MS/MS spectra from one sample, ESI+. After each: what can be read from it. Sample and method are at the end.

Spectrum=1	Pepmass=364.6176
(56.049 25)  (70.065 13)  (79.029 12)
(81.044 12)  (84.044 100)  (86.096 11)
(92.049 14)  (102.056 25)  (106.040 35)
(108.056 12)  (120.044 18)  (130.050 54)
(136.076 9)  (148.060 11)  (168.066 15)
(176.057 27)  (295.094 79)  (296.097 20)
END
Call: Low-mass fragments fit 130.050 C5H8NO3+, 106.040 C5H4N3+, 92.049 C6H6N+, 84.044 C4H6NO+, 56.049 C3H6N+. Eluted at 396 s.

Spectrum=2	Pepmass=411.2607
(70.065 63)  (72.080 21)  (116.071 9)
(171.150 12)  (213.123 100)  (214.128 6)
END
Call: Fragments: 213.123 C10H17N2O3+, 171.150 C9H19N2O+, 116.071 C5H10NO2+, 72.080 C4H10N+, 70.065 C4H8N+. Likely CC(C)C(N)C(=O)NC(C(=O)N1CCCC1C(=O)N1CCCC1C(=O)O)C(C)C or a close isomer (C20H34N4O5, [M+H]+). Likely class: Polypeptides. Estimated probability 0.76. Eluted at 397 s.
Possible structures for C20H34N4O5 [M+H]+ (probability): CC(C)C(N)C(=O)NC(C(=O)N1CCCC1C(=O)N1CCCC1C(=O)O)C(C)C: 76%; something else: 24%

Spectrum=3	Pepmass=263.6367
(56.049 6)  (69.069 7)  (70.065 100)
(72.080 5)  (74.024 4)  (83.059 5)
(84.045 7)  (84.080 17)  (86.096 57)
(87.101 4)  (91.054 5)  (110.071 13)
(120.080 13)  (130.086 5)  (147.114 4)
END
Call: Low-mass fragments fit 56.049 C3H6N+. Eluted at 397 s.

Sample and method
Organism or sample type: Pseudomonas aeruginosa
Mass spectrometer: timsTOF Pro
This injection: time: grown to OD600 about 2; extract: methanol; method: reversed-phase C18 LC-MS, ESI positive, timsTOF Pro; strain: isolate MHH17546; medium: LB medium; material: bacterial cell pellet
Title: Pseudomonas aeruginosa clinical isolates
